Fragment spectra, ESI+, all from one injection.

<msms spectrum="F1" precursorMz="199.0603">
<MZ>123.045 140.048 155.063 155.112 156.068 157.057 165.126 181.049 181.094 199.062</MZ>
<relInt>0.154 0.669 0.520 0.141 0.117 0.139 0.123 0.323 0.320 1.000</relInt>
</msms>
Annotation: [M+H]+ of C9H10O5; a weak lead is Syringic acid, COc1cc(C(=O)O)cc(OC)c1O or something close to it. Retention 2.3 min.

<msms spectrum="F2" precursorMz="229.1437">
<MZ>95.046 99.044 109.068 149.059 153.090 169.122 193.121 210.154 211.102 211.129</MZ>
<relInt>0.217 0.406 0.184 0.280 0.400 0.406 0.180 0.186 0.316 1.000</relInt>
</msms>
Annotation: Tentative composition C12H21O4+. This scan alone may not settle the call. Retention 2.4 min.

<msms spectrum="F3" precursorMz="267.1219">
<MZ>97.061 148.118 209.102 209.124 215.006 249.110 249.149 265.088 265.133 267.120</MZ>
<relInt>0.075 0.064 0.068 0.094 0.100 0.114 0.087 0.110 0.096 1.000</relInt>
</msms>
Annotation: Tentative composition C14H19O5+. This scan alone may not settle the call. Retention 2.4 min.

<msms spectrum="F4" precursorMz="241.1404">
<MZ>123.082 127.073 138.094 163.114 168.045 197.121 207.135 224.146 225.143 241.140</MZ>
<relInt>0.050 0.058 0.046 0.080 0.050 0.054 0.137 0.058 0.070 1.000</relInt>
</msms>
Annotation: Fragments with one fitting formula: 123.082 C8H11O+. No formula scored well. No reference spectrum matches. Retention 2.4 min.

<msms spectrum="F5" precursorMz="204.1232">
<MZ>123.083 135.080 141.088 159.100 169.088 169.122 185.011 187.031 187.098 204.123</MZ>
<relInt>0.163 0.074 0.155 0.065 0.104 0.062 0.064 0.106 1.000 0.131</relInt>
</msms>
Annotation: C9H18NO4+; most likely C9H14O4 as [M+NH4]+. No structure assigned. This scan alone may not settle the call. Retention 2.4 min.
Assigned peaks: 204.123 = precursor; 187.098 = C9H15O4+ loss of NH3; 169.088 = C9H13O3+ loss of H2O + NH3

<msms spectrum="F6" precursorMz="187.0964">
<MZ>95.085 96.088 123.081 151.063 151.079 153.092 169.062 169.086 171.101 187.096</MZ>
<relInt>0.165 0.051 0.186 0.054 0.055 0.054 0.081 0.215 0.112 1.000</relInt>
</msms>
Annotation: C9H15O4+; most likely C9H14O4 as [M+H]+. No structure assigned. Retention 2.4 min.

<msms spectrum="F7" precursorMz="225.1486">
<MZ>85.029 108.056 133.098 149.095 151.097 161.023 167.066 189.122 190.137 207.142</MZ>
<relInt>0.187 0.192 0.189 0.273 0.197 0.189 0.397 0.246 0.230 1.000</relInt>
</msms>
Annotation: Tentative composition C13H21O3+. Retention 2.4 min.

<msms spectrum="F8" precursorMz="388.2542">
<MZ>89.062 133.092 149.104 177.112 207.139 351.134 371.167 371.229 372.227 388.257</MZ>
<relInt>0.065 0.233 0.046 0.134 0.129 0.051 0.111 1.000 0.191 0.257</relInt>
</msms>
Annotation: Tentative composition C16H38NO9+. Another ion of the same compound would help confirm this. Retention 2.5 min.
Assigned peaks: 388.257 = precursor; 371.229 = C16H35O9+ loss of NH3; 207.139 = C13H19O2+; 177.112 = C8H17O4+

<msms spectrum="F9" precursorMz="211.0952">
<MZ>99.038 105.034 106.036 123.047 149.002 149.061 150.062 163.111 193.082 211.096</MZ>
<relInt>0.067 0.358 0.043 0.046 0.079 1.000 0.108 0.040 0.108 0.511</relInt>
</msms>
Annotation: Likely 2-(2-Hydroxyethoxy)ethyl benzoate, O=C(OCCOCCO)c1ccccc1 (C11H14O4, [M+H]+). This scan alone may not settle the call. Retention 2.5 min.
Assigned peaks: 211.096 = precursor; 149.061 = C9H9O2+ loss of C2H6O2; 105.034 = C7H5O+ benzoyl
Chance of each structure for C11H14O4 [M+H]+: 2-(2-Hydroxyethoxy)ethyl benzoate, O=C(OCCOCCO)c1ccccc1: 0.77; other: 0.23

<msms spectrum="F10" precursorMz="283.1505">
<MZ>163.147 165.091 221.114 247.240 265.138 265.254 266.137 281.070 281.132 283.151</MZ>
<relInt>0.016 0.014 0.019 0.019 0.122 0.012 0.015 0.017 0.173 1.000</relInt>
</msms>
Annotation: Tentative composition C15H23O5+. This scan alone may not settle the call. Retention 2.5 min.

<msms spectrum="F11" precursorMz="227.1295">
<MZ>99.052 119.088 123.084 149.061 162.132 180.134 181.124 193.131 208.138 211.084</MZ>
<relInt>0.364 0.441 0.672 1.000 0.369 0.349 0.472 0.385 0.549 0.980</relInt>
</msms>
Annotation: Neutral losses: CH2O2 to 181.124. No formula scored well. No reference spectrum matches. Retention 2.5 min.

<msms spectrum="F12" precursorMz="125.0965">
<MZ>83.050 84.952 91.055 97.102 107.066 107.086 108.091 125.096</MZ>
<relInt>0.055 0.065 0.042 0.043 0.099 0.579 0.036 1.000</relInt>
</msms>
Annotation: Ion formula C8H13O+; adduct and structure open. This scan alone may not settle the call. Retention 2.5 min.
Assigned peaks: 125.096 = precursor; 107.086 = C8H11+ loss of H2O; 97.102 = C7H13+ loss of CO; 91.055 = C7H7+ loss of CH6O; 83.050 = C5H7O+ loss of C3H6

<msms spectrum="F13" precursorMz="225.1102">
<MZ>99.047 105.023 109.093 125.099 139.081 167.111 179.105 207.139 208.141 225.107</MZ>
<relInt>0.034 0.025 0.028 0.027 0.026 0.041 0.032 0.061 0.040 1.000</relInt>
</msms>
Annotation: Neutral losses: CH2O2 to 179.105. No formula scored well. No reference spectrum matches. Retention 2.6 min.

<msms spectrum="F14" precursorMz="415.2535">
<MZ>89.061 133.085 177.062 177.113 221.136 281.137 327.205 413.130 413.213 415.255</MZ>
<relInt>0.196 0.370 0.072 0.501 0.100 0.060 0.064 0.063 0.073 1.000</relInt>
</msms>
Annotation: Likely Nonaethylene glycol, OCCOCCOCCOCCOCCOCCOCCOCCOCCO (C18H38O10, [M+H]+). Likely class: Organooxygen compounds. Retention 2.6 min.
Assigned peaks: 415.255 = precursor; 327.205 = C14H31O8+ loss of C4H8O2; 177.113 = C8H17O4+; 133.085 = C6H13O3+; 89.061 = C4H9O2+
Chance of each structure for C18H38O10 [M+H]+: Nonaethylene glycol, OCCOCCOCCOCCOCCOCCOCCOCCOCCO: 0.82; OCCOCCOCCOCC(COCCO)COCCOCCOCCO: 0.06; OCCOCCOCCOCCOCCOCC(O)CCC(CO)(CO)CO: 0.03; other: 0.09

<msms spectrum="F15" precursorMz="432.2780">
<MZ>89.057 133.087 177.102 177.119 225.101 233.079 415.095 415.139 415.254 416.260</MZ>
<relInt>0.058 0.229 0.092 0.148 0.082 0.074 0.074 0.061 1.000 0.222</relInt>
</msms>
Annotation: Tentative composition C18H42NO10+. Another ion of the same compound would help confirm this. Retention 2.6 min.
Assigned peaks: 415.254 = C18H39O10+ loss of NH3; 133.087 = C6H13O3+

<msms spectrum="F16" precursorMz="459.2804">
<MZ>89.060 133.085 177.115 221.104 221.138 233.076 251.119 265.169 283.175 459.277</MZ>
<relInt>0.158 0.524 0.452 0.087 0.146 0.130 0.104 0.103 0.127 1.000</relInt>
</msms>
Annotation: Likely decaethylene glycol, OCCOCCOCCOCCOCCOCCOCCOCCOCCOCCO (C20H42O11, [M+H]+). Retention 2.7 min.
Assigned peaks: 459.277 = precursor; 283.175 = C12H27O7+; 221.138 = C10H21O5+; 221.104 = C9H17O6+; 133.085 = C6H13O3+; 89.060 = C4H9O2+
Chance of each structure for C20H42O11 [M+H]+: decaethylene glycol, OCCOCCOCCOCCOCCOCCOCCOCCOCCOCCO: 0.83; other: 0.17

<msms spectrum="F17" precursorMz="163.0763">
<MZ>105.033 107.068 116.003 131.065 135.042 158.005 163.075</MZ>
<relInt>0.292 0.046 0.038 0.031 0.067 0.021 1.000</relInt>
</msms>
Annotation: Tentative composition C10H11O2+. May be an in-source fragment. Retention 2.7 min.
Assigned peaks: 163.075 = precursor; 105.033 = C7H5O+ loss of C3H6O

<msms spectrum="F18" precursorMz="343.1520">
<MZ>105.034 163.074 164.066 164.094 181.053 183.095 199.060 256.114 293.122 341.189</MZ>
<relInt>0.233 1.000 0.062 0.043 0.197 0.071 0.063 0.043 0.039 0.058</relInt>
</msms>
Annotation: [M+H]+ of C20H22O5; best candidate, uncertain: Di(propylene glycol) dibenzoate, CC(COCC(C)OC(=O)c1ccccc1)OC(=O)c1ccccc1. Retention 2.7 min.
Assigned peaks: 199.060 = C9H11O5+; 163.074 = C10H11O2+; 105.034 = C7H5O+
Chance of each structure for C20H22O5 [M+H]+: Di(propylene glycol) dibenzoate, CC(COCC(C)OC(=O)c1ccccc1)OC(=O)c1ccccc1: 0.61; 2-(2-benzoyloxypropoxy)propyl benzoate, CC(COC(=O)c1ccccc1)OCC(C)OC(=O)c1ccccc1: 0.06; 3-(3-benzoyloxypropoxy)propyl benzoate, O=C(OCCCOCCCOC(=O)c1ccccc1)c1ccccc1: 0.05; other: 0.28

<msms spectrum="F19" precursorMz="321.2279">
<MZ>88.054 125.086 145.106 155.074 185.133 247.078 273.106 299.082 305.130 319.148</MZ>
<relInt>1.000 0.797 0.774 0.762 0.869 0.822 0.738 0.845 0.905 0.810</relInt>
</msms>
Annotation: Tentative composition C16H33O6+. This scan alone may not settle the call. Some main peaks are unassigned, so the spectrum may be mixed. Retention 2.7 min.

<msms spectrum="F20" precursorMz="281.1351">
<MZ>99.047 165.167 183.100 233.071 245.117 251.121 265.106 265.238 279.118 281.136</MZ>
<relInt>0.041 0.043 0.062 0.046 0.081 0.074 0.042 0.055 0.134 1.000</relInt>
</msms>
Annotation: No formula scored well. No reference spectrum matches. Retention 2.8 min.

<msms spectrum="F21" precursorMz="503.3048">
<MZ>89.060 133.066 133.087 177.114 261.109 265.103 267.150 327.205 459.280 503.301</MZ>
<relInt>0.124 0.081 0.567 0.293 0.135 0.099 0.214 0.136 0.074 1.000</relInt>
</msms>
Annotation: Likely undecaethylene glycol, OCCOCCOCCOCCOCCOCCOCCOCCOCCOCCOCCO (C22H46O12, [M+H]+). Retention 2.8 min.

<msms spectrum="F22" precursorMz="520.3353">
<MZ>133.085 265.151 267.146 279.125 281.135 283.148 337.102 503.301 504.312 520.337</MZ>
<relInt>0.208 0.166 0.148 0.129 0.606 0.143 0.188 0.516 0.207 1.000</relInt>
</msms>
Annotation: Tentative composition C22H50NO12+. This scan alone may not settle the call. Retention 2.8 min.

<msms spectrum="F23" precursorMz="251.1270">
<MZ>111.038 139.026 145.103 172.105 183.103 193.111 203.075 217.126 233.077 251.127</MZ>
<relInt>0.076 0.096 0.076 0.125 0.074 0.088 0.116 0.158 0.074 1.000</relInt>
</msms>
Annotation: No formula scored well. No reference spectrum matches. Retention 2.8 min.

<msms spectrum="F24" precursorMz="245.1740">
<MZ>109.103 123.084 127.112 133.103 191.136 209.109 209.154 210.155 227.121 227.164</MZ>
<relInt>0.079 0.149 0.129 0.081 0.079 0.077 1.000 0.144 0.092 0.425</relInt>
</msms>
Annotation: Tentative composition C13H25O4+. Retention 2.8 min.
Assigned peaks: 227.164 = C13H23O3+ loss of H2O; 209.154 = C13H21O2+ loss of 2 H2O; 133.103 = C10H13+; 127.112 = C8H15O+

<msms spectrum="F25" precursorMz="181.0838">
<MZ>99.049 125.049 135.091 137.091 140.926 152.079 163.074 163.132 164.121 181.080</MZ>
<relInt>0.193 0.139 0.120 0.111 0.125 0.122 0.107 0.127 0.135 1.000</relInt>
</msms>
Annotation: Neutral losses: H2O to 163.074. No formula scored well. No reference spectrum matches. Retention 2.8 min.

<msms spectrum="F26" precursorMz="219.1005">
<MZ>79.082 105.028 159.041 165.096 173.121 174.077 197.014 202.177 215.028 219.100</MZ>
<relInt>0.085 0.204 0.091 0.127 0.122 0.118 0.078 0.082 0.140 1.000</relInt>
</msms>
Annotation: Tentative composition C13H15O3+. This scan alone may not settle the call. Retention 2.8 min.

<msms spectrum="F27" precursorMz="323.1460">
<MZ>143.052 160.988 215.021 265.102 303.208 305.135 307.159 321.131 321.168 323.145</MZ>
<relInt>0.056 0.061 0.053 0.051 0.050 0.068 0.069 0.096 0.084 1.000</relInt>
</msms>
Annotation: Neutral losses: H2O to 305.135. No formula scored well. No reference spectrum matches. Retention 2.8 min.

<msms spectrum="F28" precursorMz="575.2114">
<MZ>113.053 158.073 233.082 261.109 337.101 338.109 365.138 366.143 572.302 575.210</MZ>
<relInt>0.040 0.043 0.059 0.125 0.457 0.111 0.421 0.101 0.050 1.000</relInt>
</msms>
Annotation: Tentative composition C27H36NaO12+. This scan alone may not settle the call. Retention 2.9 min.
Assigned peaks: 575.210 = precursor; 337.101 = C18H18NaO5+; 261.109 = C13H18NaO4+; 233.082 = C13H13O4+

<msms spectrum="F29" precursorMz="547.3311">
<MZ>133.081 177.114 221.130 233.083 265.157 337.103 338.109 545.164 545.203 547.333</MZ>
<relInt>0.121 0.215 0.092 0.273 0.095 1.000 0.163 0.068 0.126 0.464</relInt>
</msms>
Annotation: Ion formula C24H51O13+; adduct and structure open. This scan alone may not settle the call. Some main peaks are unassigned, so the spectrum may be mixed. Retention 2.9 min.

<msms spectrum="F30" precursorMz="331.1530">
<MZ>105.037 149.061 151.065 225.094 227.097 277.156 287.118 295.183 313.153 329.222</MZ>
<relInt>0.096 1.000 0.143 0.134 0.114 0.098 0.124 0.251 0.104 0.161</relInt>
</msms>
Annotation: C19H23O5+; most likely C19H22O5 as [M+H]+. No structure assigned. This scan alone may not settle the call. Retention 2.9 min.
Assigned peaks: 225.094 = C15H13O2+; 149.061 = C9H9O2+

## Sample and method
Organism: Homo sapiens
Instrument: maXis
Study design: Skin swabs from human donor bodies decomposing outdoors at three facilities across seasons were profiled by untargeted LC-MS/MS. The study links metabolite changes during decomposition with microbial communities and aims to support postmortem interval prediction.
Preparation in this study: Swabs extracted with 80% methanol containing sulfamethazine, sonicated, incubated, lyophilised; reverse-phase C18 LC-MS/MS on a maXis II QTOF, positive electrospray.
Clinical group: deceased
Method: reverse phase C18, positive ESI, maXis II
Extract: 80% methanol
Material: skin swab
Treatment: decomposition of donor body outdoors
Dataset: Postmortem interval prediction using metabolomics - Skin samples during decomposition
